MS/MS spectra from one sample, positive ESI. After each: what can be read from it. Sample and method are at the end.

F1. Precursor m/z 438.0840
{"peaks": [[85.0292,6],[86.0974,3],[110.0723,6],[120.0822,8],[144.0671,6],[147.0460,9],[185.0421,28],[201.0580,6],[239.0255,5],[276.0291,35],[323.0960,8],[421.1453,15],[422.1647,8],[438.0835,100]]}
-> By mass alone: 85.0292 C4H5O2+. Observed at 114 s.

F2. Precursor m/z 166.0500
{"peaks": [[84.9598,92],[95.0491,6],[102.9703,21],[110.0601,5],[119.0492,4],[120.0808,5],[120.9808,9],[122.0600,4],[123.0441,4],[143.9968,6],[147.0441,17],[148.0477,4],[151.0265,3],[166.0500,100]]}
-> The ion is C8H8NO3+. Possibly formed in the source. Much of the strong signal is not assigned to this ion. Observed at 115 s.

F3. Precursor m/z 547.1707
{"peaks": [[85.0285,17,"C4H5O2+"],[90.0550,17,"C3H8NO2+"],[120.0445,34,"C7H6NO+"],[138.0550,59,"C7H8NO2+"],[162.0575,18,"C6H12NO2S+"],[166.0499,17,"C8H8NO3+"],[191.0486,49],[193.0643,31],[196.0427,100,"C9H10NO2S+"],[198.0223,24,"C8H8NO3S+"],[210.0219,22,"C9H8NO3S+"],[251.0492,16],[313.0849,28,"C13H17N2O5S+"],[458.1227,15,"C18H24N3O9S+ loss of C3H7NO2"]]}
-> Tentative composition C21H31N4O11S+. (p = 0.63). Observed at 115 s.

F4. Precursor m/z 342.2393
{"peaks": [[85.0285,5,"C4H5O2+"],[86.0966,100,"C5H12N+"],[87.0998,6],[116.0707,70,"C5H10NO2+"],[117.0741,4],[130.0864,8,"C6H12NO2+"],[132.0445,3],[133.0647,4],[137.0597,5,"C8H9O2+"],[164.0834,3],[199.1806,54,"C11H23N2O+"],[200.1841,9],[227.1755,18,"C12H23N2O2+"],[228.1793,3]]}
-> Tentatively Ile-Ile-Pro, CCC(C)C(N)C(=O)NC(C(=O)N1CCCC1C(=O)O)C(C)CC or a related isomer (C17H31N3O4, [M+H]+). (p = 0.52). Observed at 116 s.
Structure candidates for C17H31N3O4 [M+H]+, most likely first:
  0.25 Ile-Ile-Pro, CCC(C)C(N)C(=O)NC(C(=O)N1CCCC1C(=O)O)C(C)CC
  0.08 Ile-Leu-Pro, CCC(C)C(N)C(=O)NC(CC(C)C)C(=O)N1CCCC1C(=O)O
  0.05 Leu-Ile-Pro, CCC(C)C(NC(=O)C(N)CC(C)C)C(=O)N1CCCC1C(=O)O
  0.05 Leu-Leu-Pro, CC(C)CC(N)C(=O)NC(CC(C)C)C(=O)N1CCCC1C(=O)O
  0.57 something else

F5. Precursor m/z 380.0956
{"peaks": [[185.0420,6,"C6H10NaO5+"],[186.0454,1],[200.0319,2,"C9H7NNaO3+"],[203.0524,1],[218.0425,17,"C9H9NNaO4+"],[219.0460,2],[380.0954,100,"C15H19NNaO9+ (precursor)"]]}
-> Likely HMBOA + O-Hex, COc1ccc2c(c1)OC(OC1OC(CO)C(O)C(O)C1O)C(=O)N2 or a close isomer (C15H19NO9, [M+Na]+). (p = 0.70). Observed at 116 s.
Structure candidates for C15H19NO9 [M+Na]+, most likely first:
  0.70 HMBOA + O-Hex, COc1ccc2c(c1)OC(OC1OC(CO)C(O)C(O)C1O)C(=O)N2
  0.08 cyclo-dopa 5-O-glucoside, O=C(O)C1Cc2cc(OC3OC(CO)C(O)C(O)C3O)c(O)cc2N1
  0.03 O=C1Nc2ccc(CO)cc2OC1OC1OC(CO)C(O)C(O)C1O
  0.19 something else

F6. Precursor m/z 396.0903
{"peaks": [[95.0104,2],[97.0274,2],[141.0539,2],[161.0469,4],[169.0474,4,"C6H10NaO4+"],[185.0421,100,"C6H10NaO5+"],[186.0457,8],[203.0526,17,"C6H12NaO6+"],[216.0271,3],[231.0476,38,"C7H12NaO7+"],[232.0513,3],[379.0870,4],[396.0906,12,"C15H19NNaO10+ (precursor)"]]}
-> Likely DIMBOA + O-Hex, COc1ccc2c(c1)OC(OC1OC(CO)C(O)C(O)C1O)C(=O)N2O or a close isomer (C15H19NO10, [M+Na]+). (p = 0.86). Observed at 119 s.
Structure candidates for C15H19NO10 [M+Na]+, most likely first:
  0.86 DIMBOA + O-Hex, COc1ccc2c(c1)OC(OC1OC(CO)C(O)C(O)C1O)C(=O)N2O
  0.14 something else

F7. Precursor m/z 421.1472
{"peaks": [[85.0285,5,"C4H5O2+"],[106.0287,5,"C6H4NO+"],[109.0283,5,"C6H5O2+"],[124.0393,11,"C6H6NO2+"],[137.0469,6],[153.0544,8,"C8H9O3+"],[166.0501,5,"C8H8NO3+"],[181.0369,14,"C8H7NO4+•"],[196.0604,61,"C9H10NO4+"],[197.0640,8],[224.0555,100,"C10H10NO5+"],[225.0591,16],[242.0656,15,"C10H12NO6+"],[268.0808,6,"C12H14NO6+"]]}
-> Likely COc1ccc2c(c1OC)OC(OC1OC(CO)C(O)C(O)C1O)C(=O)N2O or a close isomer (C16H21NO11, [M+NH4]+). Class: Organooxygen compounds. (p = 0.71). Observed at 126 s.
Structure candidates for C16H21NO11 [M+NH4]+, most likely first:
  0.71 COc1ccc2c(c1OC)OC(OC1OC(CO)C(O)C(O)C1O)C(=O)N2O
  0.29 something else

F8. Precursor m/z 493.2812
{"peaks": [[98.0965,12,"C6H12N+"],[100.0757,7,"C5H10NO+"],[112.1121,7,"C7H14N+"],[119.0492,12,"C8H7O+"],[120.0574,8,"C8H8O+•"],[155.1179,25,"C8H15N2O+"],[214.1914,6,"C11H24N3O+"],[229.2024,13,"C11H25N4O+"],[251.0701,16,"C16H11O3+"],[265.0857,40,"C17H13O3+"],[266.0890,9],[450.2384,6,"C26H32N3O4+ loss of C2H5N"],[464.2541,9,"C27H34N3O4+ loss of CH3N"],[493.2809,100,"C28H37N4O4+ (precursor)"]]}
-> Tentatively O=C1C2c3cc(ccc3OC2c2ccc(O)cc2)C2CC(O)=NCCCN1CCCCNCCCN2 or a related isomer (C28H36N4O4, [M+H]+). Class: 2-arylbenzofuran flavonoids. (p = 0.52). Observed at 127 s.
Structure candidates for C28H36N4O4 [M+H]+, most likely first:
  0.35 O=C1C2c3cc(ccc3OC2c2ccc(O)cc2)C2CC(O)=NCCCN1CCCCNCCCN2
  0.12 O=C1CC2NCCCNCCCCN(CCCN1)C(=O)C=Cc1ccc(O)c(c1)Oc1ccc2cc1
  0.11 O=C1CC2NCCCNCCCCN(CCCN1)C(=O)C1c3c(cccc32)OC1c1ccc(O)cc1
  0.06 O=C1CC2NCCCCNCCCN(CCCN1)C(=O)C1c3cc2ccc3OC1c1ccc(O)cc1
  0.36 something else

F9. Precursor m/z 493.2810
{"peaks": [[98.0965,10,"C6H12N+"],[100.0757,6,"C5H10NO+"],[112.1121,6,"C7H14N+"],[119.0493,10,"C8H7O+"],[120.0574,7,"C8H8O+•"],[155.1180,22,"C8H15N2O+"],[214.1916,6,"C11H24N3O+"],[229.2025,12,"C11H25N4O+"],[251.0702,15,"C16H11O3+"],[265.0858,35,"C17H13O3+"],[266.0891,8],[450.2392,5,"C26H32N3O4+ loss of C2H5N"],[464.2541,9,"C27H34N3O4+ loss of CH3N"],[493.2811,100,"C28H37N4O4+ (precursor)"]]}
-> Tentatively O=C1C2c3cc(ccc3OC2c2ccc(O)cc2)C2CC(O)=NCCCN1CCCCNCCCN2 or a related isomer (C28H36N4O4, [M+H]+). (p = 0.52). Observed at 133 s.
Structure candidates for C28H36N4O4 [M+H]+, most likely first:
  0.35 O=C1C2c3cc(ccc3OC2c2ccc(O)cc2)C2CC(O)=NCCCN1CCCCNCCCN2
  0.12 O=C1CC2NCCCNCCCCN(CCCN1)C(=O)C=Cc1ccc(O)c(c1)Oc1ccc2cc1
  0.11 O=C1CC2NCCCNCCCCN(CCCN1)C(=O)C1c3c(cccc32)OC1c1ccc(O)cc1
  0.06 O=C1CC2NCCCCNCCCN(CCCN1)C(=O)C1c3cc2ccc3OC1c1ccc(O)cc1
  0.36 something else

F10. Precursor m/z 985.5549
{"peaks": [[98.0965,5,"C6H12N+"],[100.0757,3],[155.1180,9,"C8H15N2O+"],[214.1914,3],[229.2024,6,"C11H25N4O+"],[251.0701,5,"C16H11O3+"],[265.0858,14],[266.0890,3],[450.2387,4],[464.2543,6],[476.2540,3],[493.2811,100],[494.2841,33],[495.2868,3]]}
-> Tentative composition C56H73N8O8+. (p = 0.62). Observed at 133 s.

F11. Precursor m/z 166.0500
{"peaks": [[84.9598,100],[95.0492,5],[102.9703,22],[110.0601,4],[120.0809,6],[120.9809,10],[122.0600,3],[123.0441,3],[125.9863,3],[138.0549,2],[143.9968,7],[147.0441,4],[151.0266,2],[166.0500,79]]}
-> Likely calcium adduct ion: CaC2H12N3O3+. (p = 0.59). Observed at 138 s.

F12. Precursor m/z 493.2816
{"peaks": [[98.0965,10,"C6H12N+"],[100.0757,7,"C5H10NO+"],[112.1122,9,"C7H14N+"],[119.0493,11,"C8H7O+"],[120.0573,7,"C8H8O+•"],[129.1387,9,"C7H17N2+"],[155.1180,22,"C8H15N2O+"],[214.1915,6,"C11H24N3O+"],[229.2025,11,"C11H25N4O+"],[251.0701,14,"C16H11O3+"],[265.0858,35,"C17H13O3+"],[266.0893,8],[464.2545,8,"C27H34N3O4+ loss of CH3N"],[493.2811,100,"C28H37N4O4+ (precursor)"]]}
-> Tentatively O=C1CC2NCCCNCCCCN(CCCN1)C(=O)C1c3c(cccc32)OC1c1ccc(O)cc1 or a related isomer (C28H36N4O4, [M+H]+). (p = 0.51). Observed at 139 s.
Structure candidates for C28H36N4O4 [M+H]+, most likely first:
  0.27 O=C1C2c3cc(ccc3OC2c2ccc(O)cc2)C2CC(O)=NCCCN1CCCCNCCCN2
  0.15 O=C1CC2NCCCNCCCCN(CCCN1)C(=O)C=Cc1ccc(O)c(c1)Oc1ccc2cc1
  0.14 O=C1CC2NCCCNCCCCN(CCCN1)C(=O)C1c3c(cccc32)OC1c1ccc(O)cc1
  0.44 something else

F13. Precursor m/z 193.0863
{"peaks": [[95.0492,18,"C6H7O+ loss of C5H6O2"],[105.0700,27,"C8H9+ loss of C3H4O3"],[110.0601,40],[122.0600,7],[123.0441,5,"C7H7O2+ loss of C4H6O"],[133.0648,36,"C9H9O+ loss of C2H4O2"],[135.0441,45,"C8H7O2+ loss of C3H6O"],[138.0549,6],[149.0474,10],[151.0265,7],[161.0598,57,"C10H9O2+ loss of CH4O"],[162.0632,9],[166.0500,100],[193.0860,6,"C11H13O3+ (precursor)"]]}
-> The ion is C11H13O3+. (p = 1.00). Observed at 139 s.

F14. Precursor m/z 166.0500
{"peaks": [[84.9598,19],[95.0492,11,"C6H7O+ loss of C2HNO2"],[96.0526,1],[102.9703,2],[110.0601,6,"C6H8NO+ loss of C2O2"],[122.0601,11,"C7H8NO+ loss of CO2"],[123.0441,15,"C7H7O2+ loss of HNCO"],[123.0648,1],[124.0474,2],[125.9879,1],[138.0551,3,"C7H8NO2+ loss of CO"],[141.0546,3],[151.0264,2,"C7H5NO3+•"],[166.0500,100,"C8H8NO3+ (precursor)"]]}
-> The ion is C8H8NO3+. Class: Benzoxazoles. Possibly formed in the source. (p = 1.00). Observed at 144 s.

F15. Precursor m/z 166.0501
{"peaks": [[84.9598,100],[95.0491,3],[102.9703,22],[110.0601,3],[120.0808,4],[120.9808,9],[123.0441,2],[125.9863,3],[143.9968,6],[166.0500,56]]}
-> Likely calcium adduct ion: CaC2H12N3O3+. (p = 0.59). Observed at 150 s.

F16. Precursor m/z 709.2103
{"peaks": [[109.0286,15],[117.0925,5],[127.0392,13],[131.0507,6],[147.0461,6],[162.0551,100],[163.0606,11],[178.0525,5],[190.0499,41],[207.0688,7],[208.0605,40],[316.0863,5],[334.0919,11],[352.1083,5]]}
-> By mass alone: 127.0392 C6H7O3+, 109.0286 C6H5O2+. Observed at 154 s.

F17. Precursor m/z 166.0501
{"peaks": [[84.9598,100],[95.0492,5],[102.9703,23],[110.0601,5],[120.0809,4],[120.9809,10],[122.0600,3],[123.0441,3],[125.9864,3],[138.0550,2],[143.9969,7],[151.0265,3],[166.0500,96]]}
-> Likely calcium adduct ion: CaC2H12N3O3+. (p = 0.59). Observed at 156 s.

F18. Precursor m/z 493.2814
{"peaks": [[98.0965,8,"C6H12N+"],[112.1122,13,"C7H14N+"],[119.0494,10,"C8H7O+"],[121.0285,10,"C7H5O2+"],[129.1387,14,"C7H17N2+"],[133.1011,12,"C10H13+"],[147.0442,28,"C9H7O2+"],[155.1179,17,"C8H15N2O+"],[204.1020,19,"C12H14NO2+"],[229.2023,9,"C11H25N4O+"],[251.0744,9],[265.0861,27,"C17H13O3+"],[275.1752,10,"C16H23N2O2+"],[493.2820,100,"C28H37N4O4+ (precursor)"]]}
-> Tentatively O=C1C2c3cc(ccc3OC2c2ccc(O)cc2)C2CC(O)=NCCCN1CCCCNCCCN2 or a related isomer (C28H36N4O4, [M+H]+). A better scan would help confirm this. (p = 0.51). Observed at 157 s.
Structure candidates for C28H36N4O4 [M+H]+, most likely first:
  0.30 O=C1C2c3cc(ccc3OC2c2ccc(O)cc2)C2CC(O)=NCCCN1CCCCNCCCN2
  0.07 O=C1CC2NCCCCNCCCN(CCCN1)C(=O)C1c3cc2ccc3OC1c1ccc(O)cc1
  0.06 O=C1CC2NCCCNCCCCN(CCCN1)C(=O)C=Cc1ccc(O)c(c1)Oc1ccc2cc1
  0.05 O=C1CC2NCCCNCCCCN(CCCN1)C(=O)C1c3c(cccc32)OC1c1ccc(O)cc1
  0.52 something else

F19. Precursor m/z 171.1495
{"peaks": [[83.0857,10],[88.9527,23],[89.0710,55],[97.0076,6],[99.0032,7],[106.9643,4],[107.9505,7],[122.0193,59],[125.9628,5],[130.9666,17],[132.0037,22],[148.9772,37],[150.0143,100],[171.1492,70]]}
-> Tentative composition C9H19N2O+. This spectrum alone may not be enough to confirm it. Much of the strong signal is not assigned to this ion. Observed at 157 s.

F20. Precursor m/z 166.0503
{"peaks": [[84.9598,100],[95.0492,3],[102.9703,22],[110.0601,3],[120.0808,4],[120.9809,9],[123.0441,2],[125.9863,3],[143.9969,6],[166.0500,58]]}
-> Likely calcium adduct ion: CaC2H12N3O3+. (p = 0.59). Observed at 162 s.

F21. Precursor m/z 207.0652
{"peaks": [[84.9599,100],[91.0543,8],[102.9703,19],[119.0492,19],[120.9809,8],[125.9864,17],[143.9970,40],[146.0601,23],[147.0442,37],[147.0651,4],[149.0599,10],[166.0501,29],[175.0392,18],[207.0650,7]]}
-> Likely calcium adduct ion: CaC5H15N2O4+. (p = 0.87). Observed at 163 s.

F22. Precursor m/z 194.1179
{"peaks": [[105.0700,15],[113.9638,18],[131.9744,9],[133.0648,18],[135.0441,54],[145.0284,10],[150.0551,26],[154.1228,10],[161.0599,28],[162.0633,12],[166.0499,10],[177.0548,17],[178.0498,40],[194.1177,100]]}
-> Tentative composition C11H16NO2+. Observed at 165 s.

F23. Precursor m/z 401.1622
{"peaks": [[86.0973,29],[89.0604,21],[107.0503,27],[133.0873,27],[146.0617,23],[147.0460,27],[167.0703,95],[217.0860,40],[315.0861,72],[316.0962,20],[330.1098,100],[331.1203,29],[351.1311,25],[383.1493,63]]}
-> By mass alone: 89.0604 C4H9O2+. Possible markers: 89.0604 (polyethylene glycol unit). Observed at 165 s.

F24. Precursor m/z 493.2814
{"peaks": [[93.0336,13,"C6H5O+"],[106.0414,9],[121.0648,15,"C8H9O+"],[125.0598,8,"C7H9O2+"],[149.0598,44,"C9H9O2+"],[153.0911,15,"C9H13O2+"],[177.0547,37,"C10H9O3+"],[181.0859,34,"C10H13O3+"],[191.0702,5,"C11H11O3+"],[192.0780,5],[209.0809,100,"C11H13O4+"],[210.0844,9],[265.0855,6,"C17H13O3+"],[493.2815,16,"C28H37N4O4+ (precursor)"]]}
-> Tentative composition C28H37N4O4+. A better scan would help confirm this. (p = 0.88). Observed at 166 s.

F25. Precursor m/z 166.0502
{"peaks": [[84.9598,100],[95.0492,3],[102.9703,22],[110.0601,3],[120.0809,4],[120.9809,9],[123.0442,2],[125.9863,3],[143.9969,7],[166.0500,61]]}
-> Likely calcium adduct ion: CaC2H12N3O3+. (p = 0.59). Observed at 169 s.

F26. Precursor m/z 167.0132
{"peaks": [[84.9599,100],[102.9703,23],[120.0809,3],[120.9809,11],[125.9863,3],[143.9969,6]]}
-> Reads as inorganic or metal-containing ion. (p = 0.80). Observed at 169 s.

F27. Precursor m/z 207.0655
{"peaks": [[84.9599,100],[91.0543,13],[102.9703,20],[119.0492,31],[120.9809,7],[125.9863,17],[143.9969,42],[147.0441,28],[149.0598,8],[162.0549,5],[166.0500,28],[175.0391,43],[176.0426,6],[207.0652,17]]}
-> Likely calcium adduct ion: CaC5H15N2O4+. (p = 0.87). Observed at 170 s.

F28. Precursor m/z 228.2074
{"peaks": [[156.1384,100,"C9H18NO+ loss of C3H8N2"],[157.1420,12],[183.1492,92,"C10H19N2O+ loss of C2H7N"],[184.1535,11]]}
-> Tentative composition C12H26N3O+. (p = 0.85). Observed at 173 s.

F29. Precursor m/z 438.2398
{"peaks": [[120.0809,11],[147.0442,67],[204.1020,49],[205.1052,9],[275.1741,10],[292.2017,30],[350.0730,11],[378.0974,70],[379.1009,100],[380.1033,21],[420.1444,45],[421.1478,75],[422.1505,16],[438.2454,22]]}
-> Tentative composition C25H32N3O4+. Much of the strong signal is not assigned to this ion. Observed at 174 s.

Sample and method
Organism or sample type: Zea mays
Mass spectrometer: Q-Exactive
Preparation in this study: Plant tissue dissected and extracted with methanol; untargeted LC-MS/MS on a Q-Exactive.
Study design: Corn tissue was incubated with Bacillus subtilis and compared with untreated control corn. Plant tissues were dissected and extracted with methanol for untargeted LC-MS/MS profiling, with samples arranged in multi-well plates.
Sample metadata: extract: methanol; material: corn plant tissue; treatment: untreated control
Data set: Corn-Bacillus Interaction V
